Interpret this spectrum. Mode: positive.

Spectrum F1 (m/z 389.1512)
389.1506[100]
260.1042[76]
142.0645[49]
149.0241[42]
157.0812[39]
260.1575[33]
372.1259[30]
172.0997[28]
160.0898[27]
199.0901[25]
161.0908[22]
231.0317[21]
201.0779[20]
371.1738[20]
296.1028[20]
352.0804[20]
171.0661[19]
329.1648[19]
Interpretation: Ranked ion formulas (unconfirmed): C23H21N2O4+ (81% of fragment height); C15H25N4O6S+ (91% of fragment height). The first would be C23H20N2O4 as [M+H]+. Under C23H21N2O4+: main product ions: 372.1259 C23H18NO4+, 171.0661 C8H11O4+, 149.0241 C8H5O3+, 142.0645 C10H8N+. Mass differences fit C5H7NO3 to 260.1042. Eluted at 281 s.
